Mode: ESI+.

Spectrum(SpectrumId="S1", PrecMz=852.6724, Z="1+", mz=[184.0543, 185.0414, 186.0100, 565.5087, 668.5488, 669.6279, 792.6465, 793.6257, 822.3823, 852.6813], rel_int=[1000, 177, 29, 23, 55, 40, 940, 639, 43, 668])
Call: Ion formula probably C50H93NO7P+. The selected precursor is its M+2 isotope peak. Retention time: 1366 s.

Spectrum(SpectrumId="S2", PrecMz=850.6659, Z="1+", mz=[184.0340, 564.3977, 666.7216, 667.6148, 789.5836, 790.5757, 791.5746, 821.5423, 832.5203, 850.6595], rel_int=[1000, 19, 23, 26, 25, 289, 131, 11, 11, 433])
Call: Ion formula probably C50H93NO7P+. Much of the strong signal is not assigned to this ion. Retention time: 1370 s.

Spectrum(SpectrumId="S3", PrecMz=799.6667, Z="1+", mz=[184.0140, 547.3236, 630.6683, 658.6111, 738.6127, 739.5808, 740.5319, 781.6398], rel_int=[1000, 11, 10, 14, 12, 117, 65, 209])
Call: Ion formula probably C46H92N2O6P+. This scan alone may not settle the call. Retention time: 1372 s.

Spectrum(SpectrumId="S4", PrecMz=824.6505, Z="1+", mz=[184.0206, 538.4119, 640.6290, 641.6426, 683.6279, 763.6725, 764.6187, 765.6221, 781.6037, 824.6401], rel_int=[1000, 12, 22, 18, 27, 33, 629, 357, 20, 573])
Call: Ion formula probably C48H91NO7P+. This scan alone may not settle the call. Much of the strong signal is not assigned to this ion. Retention time: 1373 s.

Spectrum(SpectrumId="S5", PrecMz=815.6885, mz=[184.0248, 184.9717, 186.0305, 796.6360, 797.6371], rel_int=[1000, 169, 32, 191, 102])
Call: Ion formula probably C47H94N2O6P+. The selected precursor is its M+2 isotope peak. Retention time: 1374 s.

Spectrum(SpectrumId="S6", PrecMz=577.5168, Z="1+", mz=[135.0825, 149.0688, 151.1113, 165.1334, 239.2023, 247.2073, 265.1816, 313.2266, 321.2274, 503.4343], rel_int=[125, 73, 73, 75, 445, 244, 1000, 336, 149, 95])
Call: Ion formula probably C37H69O4+. This scan alone may not settle the call. Retention time: 1386 s.

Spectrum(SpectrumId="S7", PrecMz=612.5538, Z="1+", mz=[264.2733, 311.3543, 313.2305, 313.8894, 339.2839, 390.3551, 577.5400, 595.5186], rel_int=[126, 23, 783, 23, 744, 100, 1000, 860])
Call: Ion formula probably C37H74NO5+. Retention time: 1386 s.

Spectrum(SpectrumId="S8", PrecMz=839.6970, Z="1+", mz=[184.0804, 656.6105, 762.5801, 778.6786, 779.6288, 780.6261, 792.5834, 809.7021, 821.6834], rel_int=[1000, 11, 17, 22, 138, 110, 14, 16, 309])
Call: Ion formula probably C49H96N2O6P+. This scan alone may not settle the call. Retention time: 1387 s.

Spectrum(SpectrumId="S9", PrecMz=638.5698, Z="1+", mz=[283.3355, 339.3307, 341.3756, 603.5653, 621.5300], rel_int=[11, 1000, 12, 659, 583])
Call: Ion formula probably C39H76NO5+. Much of the strong signal is not assigned to this ion. Retention time: 1389 s.

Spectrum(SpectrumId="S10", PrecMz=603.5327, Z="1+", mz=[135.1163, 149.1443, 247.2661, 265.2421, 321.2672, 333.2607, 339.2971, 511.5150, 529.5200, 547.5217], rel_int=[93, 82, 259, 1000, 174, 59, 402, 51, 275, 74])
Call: Ion formula probably C39H71O4+. Much of the strong signal is not assigned to this ion. Retention time: 1390 s.

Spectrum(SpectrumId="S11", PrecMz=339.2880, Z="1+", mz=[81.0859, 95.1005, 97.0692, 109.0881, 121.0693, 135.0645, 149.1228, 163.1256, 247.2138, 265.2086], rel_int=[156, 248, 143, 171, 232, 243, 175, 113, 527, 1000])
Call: The ion is C21H39O3+. This scan alone may not settle the call. Much of the strong signal is not assigned to this ion. Retention time: 1391 s.

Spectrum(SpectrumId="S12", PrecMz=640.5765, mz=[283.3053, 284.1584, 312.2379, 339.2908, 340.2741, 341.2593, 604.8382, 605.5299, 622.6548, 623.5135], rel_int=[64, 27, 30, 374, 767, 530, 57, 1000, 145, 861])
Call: Ion formula probably C39H76NO5+. The selected precursor is its M+2 isotope peak. Retention time: 1394 s.

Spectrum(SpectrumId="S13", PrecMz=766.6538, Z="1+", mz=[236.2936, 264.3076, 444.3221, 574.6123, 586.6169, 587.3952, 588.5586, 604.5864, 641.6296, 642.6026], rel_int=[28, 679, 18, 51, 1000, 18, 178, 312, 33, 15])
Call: The ion is C46H88NO7+. This scan alone may not settle the call. Retention time: 1401 s.

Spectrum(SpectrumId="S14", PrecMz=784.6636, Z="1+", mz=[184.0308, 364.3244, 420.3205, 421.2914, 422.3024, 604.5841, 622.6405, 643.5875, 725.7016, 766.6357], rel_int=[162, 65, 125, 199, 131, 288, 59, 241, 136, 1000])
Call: Ion formula probably C46H90NO8+. This scan alone may not settle the call. Retention time: 1403 s.

Spectrum(SpectrumId="S15", PrecMz=628.6011, Z="1+", mz=[262.2417, 262.8712, 264.2444, 280.2259, 366.3740, 408.3630, 411.3438, 467.4054, 598.5890, 610.5681], rel_int=[615, 19, 154, 57, 26, 21, 17, 19, 159, 1000], label=["", "", "", "C17H30NO2+", "", "", "", "", "C41H76NO+ (CH2O lost)", "C42H74O2+•"])
Call: Tentatively the lipid Cer 42:3;O2 (C42H79NO3, [M+H-H2O]+). This scan alone may not settle the call. Retention time: 1409 s.

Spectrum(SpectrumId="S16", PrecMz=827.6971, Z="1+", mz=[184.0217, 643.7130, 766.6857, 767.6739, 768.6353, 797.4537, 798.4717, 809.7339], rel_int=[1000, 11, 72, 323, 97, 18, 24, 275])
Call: Ion formula probably C48H96N2O6P+. This scan alone may not settle the call. Much of the strong signal is not assigned to this ion. Retention time: 1414 s.

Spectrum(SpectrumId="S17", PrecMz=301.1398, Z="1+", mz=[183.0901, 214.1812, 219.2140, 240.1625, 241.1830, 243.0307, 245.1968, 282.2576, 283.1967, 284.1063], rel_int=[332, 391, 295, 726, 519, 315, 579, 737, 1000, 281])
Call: Ion formula probably C16H22NaO4+. This scan alone may not settle the call. Retention time: 1416 s.

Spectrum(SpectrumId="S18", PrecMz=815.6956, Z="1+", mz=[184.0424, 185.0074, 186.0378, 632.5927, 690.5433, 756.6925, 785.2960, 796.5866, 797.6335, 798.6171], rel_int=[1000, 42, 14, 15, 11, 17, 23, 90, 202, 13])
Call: The ion is C47H96N2O6P+. This scan alone may not settle the call. Retention time: 1417 s.

Spectrum(SpectrumId="S19", PrecMz=852.6812, Z="1+", mz=[184.0507, 566.4736, 669.6968, 791.7387, 792.6817, 793.6627], rel_int=[1000, 35, 12, 13, 148, 56], label=["C12H8O2+•", "", "", "", "", ""])
Call: Ion formula probably C50H95NO7P+. This scan alone may not settle the call. Retention time: 1425 s.

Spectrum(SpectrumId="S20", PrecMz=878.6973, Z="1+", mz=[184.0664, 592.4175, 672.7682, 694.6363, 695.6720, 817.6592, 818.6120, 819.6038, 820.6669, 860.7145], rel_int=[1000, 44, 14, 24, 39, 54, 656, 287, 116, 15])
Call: Ion formula probably C52H97NO7P+. Retention time: 1429 s.

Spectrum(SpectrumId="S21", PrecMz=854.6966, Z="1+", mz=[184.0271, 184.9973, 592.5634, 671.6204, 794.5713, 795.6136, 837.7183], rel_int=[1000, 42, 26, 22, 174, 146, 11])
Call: Ion formula probably C50H97NO7P+. Retention time: 1431 s.

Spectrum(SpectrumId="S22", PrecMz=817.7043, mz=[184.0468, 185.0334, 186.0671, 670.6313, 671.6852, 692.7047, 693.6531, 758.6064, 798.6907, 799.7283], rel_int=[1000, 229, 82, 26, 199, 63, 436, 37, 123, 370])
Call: Ion formula probably C47H96N2O6P+. The selected precursor is its M+2 isotope peak. Retention time: 1431 s.

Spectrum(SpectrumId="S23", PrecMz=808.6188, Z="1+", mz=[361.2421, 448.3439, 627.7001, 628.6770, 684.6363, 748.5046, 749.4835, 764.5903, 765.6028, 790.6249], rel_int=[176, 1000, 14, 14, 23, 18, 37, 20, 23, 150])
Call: The ion is C47H87NO7P+. This scan alone may not settle the call. Retention time: 1436 s.

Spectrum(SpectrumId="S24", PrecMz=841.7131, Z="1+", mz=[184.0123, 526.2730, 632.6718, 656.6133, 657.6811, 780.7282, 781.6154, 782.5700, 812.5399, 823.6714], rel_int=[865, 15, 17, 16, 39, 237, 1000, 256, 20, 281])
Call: The ion is C49H98N2O6P+. This scan alone may not settle the call. Much of the strong signal is not assigned to this ion. Retention time: 1443 s.

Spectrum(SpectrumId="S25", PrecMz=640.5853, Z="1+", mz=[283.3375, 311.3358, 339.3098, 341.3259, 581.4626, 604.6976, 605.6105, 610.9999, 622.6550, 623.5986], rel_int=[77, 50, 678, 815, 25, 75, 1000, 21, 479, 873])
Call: Ion formula probably C39H78NO5+. Much of the strong signal is not assigned to this ion. Retention time: 1446 s.

Spectrum(SpectrumId="S26", PrecMz=870.6915, Z="1+", mz=[184.0257, 608.4962, 632.5734, 650.5803, 794.6425, 810.6815, 811.9635, 812.6489, 824.5855, 852.6276], rel_int=[608, 30, 165, 86, 1000, 58, 83, 343, 23, 24], label=["", "", "C37H79NO4P+", "", "C47H89NO6P+ (C3H8O2 lost)", "", "", "C47H91NO7P+ (C3H6O lost)", "", ""])
Call: Likely formula C50H96NO8P ([M+H]+, ion C50H97NO8P+). Class: Glycerophospholipids. This scan alone may not settle the call. Retention time: 1452 s.

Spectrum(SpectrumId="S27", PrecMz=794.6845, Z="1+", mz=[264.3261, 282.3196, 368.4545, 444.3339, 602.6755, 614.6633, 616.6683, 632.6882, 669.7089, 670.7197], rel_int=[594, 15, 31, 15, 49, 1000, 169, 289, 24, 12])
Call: The ion is C48H92NO7+. This scan alone may not settle the call. Retention time: 1454 s.

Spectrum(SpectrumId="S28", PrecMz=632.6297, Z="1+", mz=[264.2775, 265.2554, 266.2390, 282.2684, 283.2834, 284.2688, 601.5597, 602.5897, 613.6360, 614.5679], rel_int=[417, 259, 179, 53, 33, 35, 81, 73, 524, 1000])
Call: The ion is C42H82NO2+. This scan alone may not settle the call. Much of the strong signal is not assigned to this ion. Retention time: 1457 s.

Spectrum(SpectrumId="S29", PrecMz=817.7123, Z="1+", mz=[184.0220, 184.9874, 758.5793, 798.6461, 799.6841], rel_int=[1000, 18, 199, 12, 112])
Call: Ion formula probably C47H98N2O6P+. This scan alone may not settle the call. Much of the strong signal is not assigned to this ion. Retention time: 1460 s.

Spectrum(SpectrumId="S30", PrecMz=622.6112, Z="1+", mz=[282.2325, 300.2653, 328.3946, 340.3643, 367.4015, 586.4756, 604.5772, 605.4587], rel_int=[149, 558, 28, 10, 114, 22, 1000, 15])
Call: Ion formula probably C40H80NO3+. Retention time: 1462 s.

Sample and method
Organism or sample type: Homo sapiens
This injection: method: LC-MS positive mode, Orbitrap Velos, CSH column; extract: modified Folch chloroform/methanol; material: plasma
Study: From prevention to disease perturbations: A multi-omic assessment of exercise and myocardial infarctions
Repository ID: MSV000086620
